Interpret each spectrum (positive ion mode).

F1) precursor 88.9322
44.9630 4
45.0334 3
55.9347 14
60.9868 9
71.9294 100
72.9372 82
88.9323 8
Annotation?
Likely inorganic or metal-containing ion.

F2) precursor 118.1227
44.0501 23 C2H6N+ loss of C4H10O
45.0339 15 C2H5O+ loss of C4H11N
46.0655 4
58.0653 66 C3H8N+ loss of C3H8O
59.0733 100
68.9421 3
71.9298 15
72.0812 14 C4H10N+ loss of C2H6O
72.9370 12
73.9363 3
100.1120 11 C6H14N+ loss of H2O
118.1209 8
Annotation?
[M+H]+ of C6H15NO, probably N,N-Diethylethanolamine, CCN(CC)CCO. Class: Organonitrogen compounds.
Candidates for C6H15NO [M+H]+, with the chance of each: N,N-Diethylethanolamine, CCN(CC)CCO (78%); not listed (22%)

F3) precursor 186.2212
41.0395 4
57.0699 67 C4H9+ loss of C8H19N
67.9344 3
69.0355 5
70.0729 5
74.0968 36 C4H12N+ loss of C8H16
96.9374 4
124.9630 3
125.8680 7
128.1446 3
130.1588 42 C8H20N+ loss of C4H8
156.0903 7
158.0835 3
186.2205 100 C12H28N+ precursor
Best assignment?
Best ion formula, uncertain: C12H28N+. The call may need more than this one scan.

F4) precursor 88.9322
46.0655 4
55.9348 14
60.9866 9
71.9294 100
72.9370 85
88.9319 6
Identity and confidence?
Likely inorganic or metal-containing ion.

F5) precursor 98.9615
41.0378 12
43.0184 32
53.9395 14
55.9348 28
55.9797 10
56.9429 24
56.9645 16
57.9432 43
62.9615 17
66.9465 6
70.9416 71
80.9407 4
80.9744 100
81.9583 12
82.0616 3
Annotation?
Likely inorganic or metal-containing ion.

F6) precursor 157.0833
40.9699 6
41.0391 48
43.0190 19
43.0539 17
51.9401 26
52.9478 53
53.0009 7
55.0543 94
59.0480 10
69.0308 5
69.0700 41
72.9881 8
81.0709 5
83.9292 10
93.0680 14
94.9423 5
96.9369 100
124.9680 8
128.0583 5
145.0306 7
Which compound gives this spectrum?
Losses from the precursor: CH2O2 + H2O to 93.0680. Low-mass fragments fit 43.0539 C3H7+.

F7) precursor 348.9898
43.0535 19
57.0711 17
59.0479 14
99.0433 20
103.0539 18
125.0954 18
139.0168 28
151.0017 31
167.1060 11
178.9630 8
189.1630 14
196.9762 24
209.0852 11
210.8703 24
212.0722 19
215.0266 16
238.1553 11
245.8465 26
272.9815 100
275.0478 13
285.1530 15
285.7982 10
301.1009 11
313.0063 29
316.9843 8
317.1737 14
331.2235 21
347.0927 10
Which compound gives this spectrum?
Likely Tris(1-chloro-2-propyl)phosphate, CC(CCl)OP(=O)(OC(C)CCl)OC(C)CCl or a close isomer (C9H18Cl3O4P, [M+Na]+).

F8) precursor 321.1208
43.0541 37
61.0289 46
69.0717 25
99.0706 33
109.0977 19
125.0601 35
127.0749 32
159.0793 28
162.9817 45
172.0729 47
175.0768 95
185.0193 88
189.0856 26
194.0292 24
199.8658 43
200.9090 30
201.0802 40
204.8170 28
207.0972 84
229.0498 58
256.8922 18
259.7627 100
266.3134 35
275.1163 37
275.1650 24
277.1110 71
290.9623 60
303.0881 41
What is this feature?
Low-mass fragments fit 127.0749 C7H11O2+, 61.0289 C2H5O2+, 43.0541 C3H7+.

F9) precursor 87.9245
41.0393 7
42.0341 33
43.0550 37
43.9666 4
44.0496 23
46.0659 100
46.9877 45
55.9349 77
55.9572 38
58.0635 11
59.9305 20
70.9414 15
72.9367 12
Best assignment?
Losses from the precursor: CO to 59.9305.

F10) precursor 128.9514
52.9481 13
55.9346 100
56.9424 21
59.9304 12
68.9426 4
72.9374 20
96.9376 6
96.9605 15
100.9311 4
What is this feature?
Likely inorganic or metal-containing ion.

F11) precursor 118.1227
44.0505 23
45.0341 11 C2H5O+ loss of C4H11N
46.0670 3
58.0654 62 C3H8N+ loss of C3H8O
59.0734 100
71.9298 5
72.0807 14 C4H10N+ loss of C2H6O
72.9371 19
73.9370 4
74.0961 6 C4H12N+ loss of C2H4O
85.9377 3
100.1116 22 C6H14N+ loss of H2O
118.1217 5 C6H16NO+ precursor
Annotation?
[M+H]+ of C6H15NO, probably N,N-Diethylethanolamine, CCN(CC)CCO. Class: Organonitrogen compounds.
Candidates for C6H15NO [M+H]+, with the chance of each: N,N-Diethylethanolamine, CCN(CC)CCO (79%); not listed (21%)

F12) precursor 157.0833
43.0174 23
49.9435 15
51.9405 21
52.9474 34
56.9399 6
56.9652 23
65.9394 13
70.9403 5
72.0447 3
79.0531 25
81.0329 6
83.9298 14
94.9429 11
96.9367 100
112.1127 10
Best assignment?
Likely inorganic or metal-containing ion.

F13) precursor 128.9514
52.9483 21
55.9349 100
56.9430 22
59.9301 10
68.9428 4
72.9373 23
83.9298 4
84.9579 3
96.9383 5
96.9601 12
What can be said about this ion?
Likely inorganic or metal-containing ion.

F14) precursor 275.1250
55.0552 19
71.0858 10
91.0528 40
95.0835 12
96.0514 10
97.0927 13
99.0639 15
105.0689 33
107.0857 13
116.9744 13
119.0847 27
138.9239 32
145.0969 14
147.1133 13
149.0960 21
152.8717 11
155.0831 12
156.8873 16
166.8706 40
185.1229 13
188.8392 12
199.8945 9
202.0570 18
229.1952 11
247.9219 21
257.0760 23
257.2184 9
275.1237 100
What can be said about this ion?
Best ion formula, uncertain: C14H20NaO4+.

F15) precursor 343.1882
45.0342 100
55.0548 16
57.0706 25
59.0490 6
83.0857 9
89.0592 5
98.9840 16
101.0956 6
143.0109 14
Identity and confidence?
Low-mass fragments fit 101.0956 C6H13O+, 83.0857 C6H11+, 59.0490 C3H7O+, 55.0548 C4H7+.

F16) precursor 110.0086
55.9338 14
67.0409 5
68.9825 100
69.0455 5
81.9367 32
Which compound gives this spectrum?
Likely inorganic or metal-containing ion.

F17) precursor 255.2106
55.0537 32 C4H7+
67.0529 19
79.0554 30
81.0699 79 C6H9+ loss of C13H18
91.0534 58 C7H7+ loss of C12H20
93.0697 34 C7H9+ loss of C12H18
95.0856 97 C7H11+ loss of C12H16
97.0635 22
98.9837 100
105.0688 40 C8H9+ loss of C11H18
107.0844 27 C8H11+ loss of C11H16
109.1011 29 C8H13+ loss of C11H14
121.1010 38 C9H13+ loss of C10H14
131.0859 21 C10H11+ loss of C9H16
133.1012 37 C10H13+ loss of C9H14
140.9109 23
143.0844 35 C11H11+ loss of C8H16
145.1024 44
147.1166 56 C11H15+ loss of C8H12
149.1279 34
156.0661 24
159.1153 84
161.1315 82 C12H17+ loss of C7H10
173.1321 23 C13H17+ loss of C6H10
199.1456 35
200.1529 35
201.1626 19 C15H21+ loss of C4H6
255.2093 89 C19H27+ precursor
What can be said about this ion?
Best ion formula, uncertain: C19H27+.

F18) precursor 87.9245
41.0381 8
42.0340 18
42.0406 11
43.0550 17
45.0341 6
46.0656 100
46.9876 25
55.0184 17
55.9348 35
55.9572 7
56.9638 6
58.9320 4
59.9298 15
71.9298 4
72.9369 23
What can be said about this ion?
Losses from the precursor: CO to 59.9298.

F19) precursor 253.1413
43.0546 5 C3H7+
57.0706 3
109.0651 13 C7H9O+ loss of C7H12O3
109.1018 6 C8H13+ loss of C6H8O4
151.0751 25 C9H11O2+ loss of C5H10O2
165.1255 4
193.1213 100 C12H17O2+ loss of C2H4O2
253.1444 4 C14H21O4+ precursor
Best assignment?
Best ion formula, uncertain: C14H21O4+.

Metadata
Sample origin: Homo sapiens
Instrument: 6545 Q-TOF LC/MS
Study: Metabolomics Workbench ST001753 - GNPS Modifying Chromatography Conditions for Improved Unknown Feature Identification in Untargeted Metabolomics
